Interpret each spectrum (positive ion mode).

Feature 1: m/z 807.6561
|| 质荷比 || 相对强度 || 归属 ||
|| 124.0158 || 55 || C2H7NO3P+ ||
|| 184.0184 || 50 ||  ||
|| 184.0729 || 999 || C5H15NO4P+ ||
|| 185.0758 || 76 ||  ||
|| 189.0102 || 53 ||  ||
|| 252.2711 || 53 || C17H34N+ ||
|| 264.2672 || 198 || C18H34N+ ||
|| 356.8325 || 55 ||  ||
|| 505.7768 || 75 ||  ||
|| 613.6184 || 72 ||  ||
|| 630.6184 || 165 || C42H80NO2+ ||
|| 631.6291 || 52 ||  ||
|| 633.4919 || 55 ||  ||
|| 792.6816 || 93 ||  ||
|| 793.6776 || 126 ||  ||
|| 804.5571 || 74 ||  ||
|| 805.5532 || 146 ||  ||
|| 807.6498 || 291 || C44H92N2O8P+ precursor ||
Tentatively the lipid PC 36:0 (C44H88NO8P, [M+NH4]+). Retention time: 6.8 min.

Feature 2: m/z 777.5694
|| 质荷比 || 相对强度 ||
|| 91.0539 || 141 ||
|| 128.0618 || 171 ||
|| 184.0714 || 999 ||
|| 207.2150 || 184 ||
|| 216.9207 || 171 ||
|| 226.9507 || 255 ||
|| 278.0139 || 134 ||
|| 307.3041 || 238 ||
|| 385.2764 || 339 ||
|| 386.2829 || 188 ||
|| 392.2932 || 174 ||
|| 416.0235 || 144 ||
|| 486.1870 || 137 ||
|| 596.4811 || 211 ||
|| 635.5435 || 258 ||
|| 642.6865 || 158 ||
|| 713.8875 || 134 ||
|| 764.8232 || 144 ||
Best ion formula, uncertain: C45H79NO7P+. What was isolated is the M+1 isotope of that ion. Retention time: 7.4 min.

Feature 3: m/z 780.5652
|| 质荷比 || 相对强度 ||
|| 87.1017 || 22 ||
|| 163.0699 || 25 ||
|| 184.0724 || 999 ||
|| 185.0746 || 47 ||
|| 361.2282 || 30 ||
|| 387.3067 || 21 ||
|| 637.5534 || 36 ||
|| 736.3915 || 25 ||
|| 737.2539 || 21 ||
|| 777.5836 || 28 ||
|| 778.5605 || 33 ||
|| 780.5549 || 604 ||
Best ion formula, uncertain: C43H84KNO6P+. This ion alone may not settle the call. Retention time: 6.0 min.

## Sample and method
Source: Homo sapiens
Mass spectrometer: maXis
Preparation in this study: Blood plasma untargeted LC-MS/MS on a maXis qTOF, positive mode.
This injection: time: 005 min after dosing; treatment: probe drugs (omeprazole, dextromethorphan, caffeine, midazolam); material: blood plasma; method: LC-MS/MS positive mode maXis; clinical group: before antibiotics
Title: INN - Drug Metabolism Blood
MassIVE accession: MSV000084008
